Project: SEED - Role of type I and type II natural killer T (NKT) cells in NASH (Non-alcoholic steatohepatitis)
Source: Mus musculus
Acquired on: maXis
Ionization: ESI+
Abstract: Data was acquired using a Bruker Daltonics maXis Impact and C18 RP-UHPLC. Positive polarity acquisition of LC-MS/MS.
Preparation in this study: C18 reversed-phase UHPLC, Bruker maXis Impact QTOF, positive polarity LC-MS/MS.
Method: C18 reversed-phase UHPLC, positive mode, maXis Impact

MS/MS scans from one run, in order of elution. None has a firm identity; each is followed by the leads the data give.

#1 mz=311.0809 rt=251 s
92.0503 26 C6H6N+ (*c1ccc(N)cc1)
108.0446 37 C6H6NO+
127.0505 6 C5H7N2O2+
141.0529 5
154.0615 10 C6H8N3O2+ (*Nc1cc(OC)nc(OC)n1)
155.0678 9
156.0119 41 C6H6NO2S+ (*S(=O)(=O)c1ccc(N)cc1)
156.0770 100 C6H10N3O2+ (*Nc1cc(OC)nc(OC)n1)
157.0786 7
173.0589 7
218.0235 12 C6H8N3O4S+ (*S(=O)(=O)Nc1cc(OC)nc(OC)n1)
230.0804 5
245.1031 11 C12H13N4O2+ loss of H2O2S
311.0820 23 precursor
Annotation: [M+H]+ of C12H14N4O4S, probably Sulfadimethoxine, COc1cc(NS(=O)(=O)c2ccc(N)cc2)nc(OC)n1.
Possible structures for C12H14N4O4S [M+H]+ (probability): Sulfadimethoxine, COc1cc(NS(=O)(=O)c2ccc(N)cc2)nc(OC)n1 (78%) | sulphamoprine, COc1cc(OC)nc(NS(=O)(=O)c2ccc(N)cc2)n1 (9%) | Sulfadoxine, COc1ncnc(NS(=O)(=O)c2ccc(N)cc2)c1OC (5%) | none of these (8%)

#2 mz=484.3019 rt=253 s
110.0716 28 C5H8N3+
120.0809 4 C8H10N+
156.0772 33 C6H10N3O2+
157.0765 4 C10H9N2+
158.1160 4
193.1198 4
211.1314 3
438.2983 16
439.2960 4
440.3100 4
466.2963 4
481.2964 3
482.2781 5
484.3010 100 precursor
Annotation: Ion formula probably C24H42N3O7+. Class: Carboxylic acids and derivatives.

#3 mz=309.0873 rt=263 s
180.0827 2
205.0739 4
206.0837 14 C14H10N2+•
207.0923 10 C14H11N2+
217.0767 3
221.0724 2
233.0663 2
234.0797 4
235.0877 8
263.0819 100 C16H11N2O2+ loss of CH2O2
264.0829 14
265.0866 3
281.0908 12
309.0854 6 precursor
Annotation: [M+H]+ of C17H12N2O4, probably Flazin, O=C(O)c1cc2c([nH]c3ccccc32)c(-c2ccc(CO)o2)n1.
Possible structures for C17H12N2O4 [M+H]+ (probability): Flazin, O=C(O)c1cc2c([nH]c3ccccc32)c(-c2ccc(CO)o2)n1 (81%) | none of these (19%)

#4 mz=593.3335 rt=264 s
271.1443 1
285.1582 1
343.1652 94 C19H23N2O4+
344.1721 100 C19H24N2O4+•
345.1762 24
346.1795 3
466.2344 4
467.2412 4
468.2492 22 C26H34N3O5+
469.2556 18 C26H35N3O5+•
470.2626 11
471.2664 2
591.3179 11
593.3334 38 precursor
Annotation: Likely formula C33H44N4O6 ([M+H]+, ion C33H45N4O6+).
Possible structures for C33H44N4O6 [M+H]+ (probability): CCC1=C(C)C(=O)NC1CC1=NC(=Cc2[nH]c(CC3NC(=O)C(CC)C3C)c(C)c2CCC(=O)O)C(CCC(=O)O)=C1C (in silico) (12%) | CCC=C(C)C(Cc1[nH]c(C=C2N=C(CC3NC(=O)C(C)=C3CC)C(C)=C2CCC(=O)O)c(CCC(=O)O)c1C)NC=O (4%) | none of these (84%)

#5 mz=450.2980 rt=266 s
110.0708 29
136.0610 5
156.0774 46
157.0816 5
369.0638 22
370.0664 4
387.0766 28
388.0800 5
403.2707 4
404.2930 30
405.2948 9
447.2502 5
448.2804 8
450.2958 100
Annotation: Likely formula C24H39N3O5 ([M+H]+, ion C24H40N3O5+).

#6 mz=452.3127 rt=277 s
95.0830 4
110.0715 56 C5H8N3+
111.0771 4
131.0876 4
133.1003 4 C10H13+
144.1025 17 C7H14NO2+
156.0766 38 C6H10N3O2+
159.1177 5 C12H15+
283.2001 4
406.3057 24 C23H40N3O3+ loss of CH2O2
407.3070 6
408.3158 6
450.2870 7
452.3125 100 precursor
Annotation: Likely formula C24H41N3O5 ([M+H]+, ion C24H42N3O5+). A better scan would help confirm this.
Possible structures for C24H41N3O5 [M+H]+ (probability): O=C(O)CCCCCCCCCCCCCCCCC(=O)NC(Cc1cnc[nH]1)C(=O)O (in silico) (15%) | none of these (85%)

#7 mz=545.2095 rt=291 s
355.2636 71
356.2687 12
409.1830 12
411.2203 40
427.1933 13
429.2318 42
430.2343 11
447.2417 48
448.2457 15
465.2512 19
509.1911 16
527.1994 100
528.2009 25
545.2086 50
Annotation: Mass differences fit H2O to 527.1994, SO3 to 465.2512. Formula: undetermined. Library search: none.

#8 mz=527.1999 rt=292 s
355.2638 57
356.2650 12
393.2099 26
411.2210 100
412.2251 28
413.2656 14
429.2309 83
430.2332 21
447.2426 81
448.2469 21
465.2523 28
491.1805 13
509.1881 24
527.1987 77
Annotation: Mass differences fit H2O to 509.1881, SO3 to 447.2426. Formula: undetermined. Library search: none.

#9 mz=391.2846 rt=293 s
121.1006 19 C9H13+
133.1010 18 C10H13+
145.1006 19 C11H13+
147.1172 34 C11H15+
157.1012 17 C12H13+
159.1160 25 C12H15+
161.1317 26 C12H17+
193.1214 19 C12H17O2+
213.1637 19 C16H21+
215.1779 19
309.2579 33 C23H33+ loss of CH6O4
337.2504 24
355.2648 100
356.2674 40
Annotation: Ion formula C24H39O4+; adduct and structure open. Class: Steroids and steroid derivatives.

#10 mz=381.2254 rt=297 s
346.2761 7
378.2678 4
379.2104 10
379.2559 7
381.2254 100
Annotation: Ion formula probably C19H34NaO6+.

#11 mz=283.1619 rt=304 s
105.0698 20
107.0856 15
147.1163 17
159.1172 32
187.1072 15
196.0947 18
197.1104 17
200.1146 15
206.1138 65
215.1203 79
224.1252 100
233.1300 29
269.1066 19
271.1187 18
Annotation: Formula: undetermined. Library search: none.

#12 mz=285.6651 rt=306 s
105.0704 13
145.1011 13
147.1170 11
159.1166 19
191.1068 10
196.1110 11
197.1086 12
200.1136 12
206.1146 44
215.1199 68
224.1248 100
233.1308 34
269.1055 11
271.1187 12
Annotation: Formula: undetermined. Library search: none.

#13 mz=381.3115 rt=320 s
145.1015 13 C11H13+
147.0825 12
151.0749 51 C9H11O2+
163.0747 42 C10H11O2+
165.0900 14 C10H13O2+
257.1900 22
275.2012 42
292.2280 26 C18H30NO2+ loss of C4H11NO
346.2739 100 C22H36NO2+ loss of H2O + NH3
347.2780 15
363.3023 91
364.3037 17
365.3122 13
381.3146 17 precursor
Annotation: Ion formula probably C22H41N2O3+.

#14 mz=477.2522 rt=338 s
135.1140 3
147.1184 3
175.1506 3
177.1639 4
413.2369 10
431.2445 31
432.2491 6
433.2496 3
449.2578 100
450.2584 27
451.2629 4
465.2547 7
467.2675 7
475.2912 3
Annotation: Mass differences fit CO to 449.2578, CH2O2 + H2O to 413.2369. Formula: undetermined. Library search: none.

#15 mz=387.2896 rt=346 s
105.0698 31 C8H9+
119.0849 32 C9H11+
133.1010 43 C10H13+
135.1174 40 C10H15+
145.1010 38 C11H13+
147.1167 61 C11H15+
149.1321 28 C11H17+
159.1166 100 C12H15+
161.1328 64 C12H17+
173.1321 32 C13H17+
199.1483 40 C15H19+
213.1631 35 C16H21+
337.2526 29 C24H33O+ loss of CH6O2
369.2784 87 C25H37O2+ loss of H2O
Annotation: [M+H-2H2O]+ of C25H42O5; probably COC(=O)CCC(C)C1CCC2C3C(O)C(O)C4CC(O)CCC4(C)C3CCC12C or a near isomer.
Possible structures (probability): COC(=O)CCC(C)C1CCC2C3C(O)C(O)C4CC(O)CCC4(C)C3CCC12C as [M+H-2H2O]+ (23%) | COC(=O)CCC(C)C1CCC2C3C(O)CC4(O)CC(O)CCC4(C)C3CCC12C as [M+H-2H2O]+ (8%) | COC(=O)CCC(C)C1CCC2C3CC(=O)C4CC(O)CCC4(C)C3CCC12C as [M+H-H2O]+ (4%) | none of these (65%)

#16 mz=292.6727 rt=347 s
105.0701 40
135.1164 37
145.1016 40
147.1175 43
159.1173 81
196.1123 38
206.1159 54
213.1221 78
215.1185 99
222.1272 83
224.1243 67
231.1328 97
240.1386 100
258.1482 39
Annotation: Formula: undetermined. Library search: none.

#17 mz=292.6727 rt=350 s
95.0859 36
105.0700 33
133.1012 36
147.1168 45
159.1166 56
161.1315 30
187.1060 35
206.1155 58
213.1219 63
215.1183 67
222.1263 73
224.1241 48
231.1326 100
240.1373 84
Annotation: Formula: undetermined. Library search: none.

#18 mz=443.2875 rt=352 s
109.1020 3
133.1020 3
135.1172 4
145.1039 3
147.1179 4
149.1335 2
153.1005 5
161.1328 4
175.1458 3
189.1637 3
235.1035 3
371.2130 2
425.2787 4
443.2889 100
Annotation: Fragments with one fitting formula: 161.1328 C12H17+, 135.1172 C10H15+. Formula: undetermined. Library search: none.

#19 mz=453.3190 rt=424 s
109.1039 4
115.0374 15 C3H8NaO3+
123.1165 4 C9H15+
135.1184 4
149.1314 5
159.1167 3 C12H15+
161.1330 5 C12H17+
173.1325 4 C13H17+
198.1264 3
219.1763 3
361.2684 3
453.3180 100 precursor
Annotation: [M+Na]+ of C24H46O6; a weak lead is Sorbitan stearate, CCCCCCCCCCCCCCCCCC(=O)OCC(O)C1OCC(O)C1O or something close to it.
Possible structures for C24H46O6 [M+Na]+ (probability): Sorbitan stearate, CCCCCCCCCCCCCCCCCC(=O)OCC(O)C1OCC(O)C1O (62%) | CC(C)CCCCCCCCCCCCCCC(=O)OCC(O)C1OCC(O)C1O (4%) | none of these (34%)

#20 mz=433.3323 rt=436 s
113.0608 9
145.1041 6
147.1176 20 C11H15+
161.1329 23 C12H17+
173.1317 10 C13H17+
187.1448 6
255.2103 100 C19H27+
256.2134 25
273.2213 88 C19H29O+
274.2220 16
357.2846 7
415.3215 24 C27H43O3+ loss of H2O
416.3219 7
433.3342 10 precursor
Annotation: [M+H]+ of C27H44O4; a weak lead is Barbourgenin, CC1C2C(CC3C4CCC5CC(O)CCC5(C)C4CCC32C)OC12CCC(CO)CO2 or something close to it.

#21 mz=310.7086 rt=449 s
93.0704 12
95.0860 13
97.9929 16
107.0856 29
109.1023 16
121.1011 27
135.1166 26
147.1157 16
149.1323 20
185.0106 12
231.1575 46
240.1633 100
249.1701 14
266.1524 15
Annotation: Fragments with one fitting formula: 107.0856 C8H11+, 95.0860 C7H11+, 93.0704 C7H9+. Formula: undetermined. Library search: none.

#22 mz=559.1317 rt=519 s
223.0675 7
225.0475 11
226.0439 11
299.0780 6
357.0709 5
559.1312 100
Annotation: Likely siloxane background ion. A better scan would help confirm this.

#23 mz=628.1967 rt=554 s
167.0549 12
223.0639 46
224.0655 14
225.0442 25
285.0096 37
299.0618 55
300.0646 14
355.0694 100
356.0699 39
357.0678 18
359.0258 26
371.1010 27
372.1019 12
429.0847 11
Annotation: Likely siloxane background ion.

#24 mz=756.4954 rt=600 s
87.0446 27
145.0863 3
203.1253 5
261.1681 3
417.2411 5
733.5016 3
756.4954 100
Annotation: Fragments with one fitting formula: 145.0863 C7H13O3+, 87.0446 C4H7O2+. Formula: undetermined. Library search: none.

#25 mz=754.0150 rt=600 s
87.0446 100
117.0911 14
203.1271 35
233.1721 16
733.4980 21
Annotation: Fragments with one fitting formula: 117.0911 C6H13O2+, 87.0446 C4H7O2+. Formula: undetermined. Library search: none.

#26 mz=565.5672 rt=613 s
158.9601 5
226.9515 14
281.2966 13
282.2794 100 C18H36NO+
283.2819 20
299.3063 27 C18H39N2O+
300.3055 5
309.3265 17 C20H41N2+
310.3105 87 C20H40NO+
311.3101 18
327.3376 26 C20H43N2O+
328.3371 6
563.3772 14
565.5676 12 precursor
Annotation: [M+H]+ of C36H72N2O2; probably N-[2-(hexadecanoylamino)ethyl]octadecanamide, CCCCCCCCCCCCCCCCCC(=O)NCCNC(=O)CCCCCCCCCCCCCCC or a near isomer. Class: Fatty Acyls.
Possible structures for C36H72N2O2 [M+H]+ (probability): N-[2-(hexadecanoylamino)ethyl]octadecanamide, CCCCCCCCCCCCCCCCCC(=O)NCCNC(=O)CCCCCCCCCCCCCCC (73%) | none of these (27%)

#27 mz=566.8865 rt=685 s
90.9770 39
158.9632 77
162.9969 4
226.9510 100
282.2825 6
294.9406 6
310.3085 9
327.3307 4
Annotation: Likely inorganic or metal-containing ion.

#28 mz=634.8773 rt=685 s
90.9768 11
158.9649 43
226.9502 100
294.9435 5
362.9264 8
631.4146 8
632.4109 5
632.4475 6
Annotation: Likely inorganic or metal-containing ion.

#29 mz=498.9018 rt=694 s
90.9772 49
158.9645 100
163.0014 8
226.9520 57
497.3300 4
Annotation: Likely salt cluster ion: C7H3O10F6Na6+.
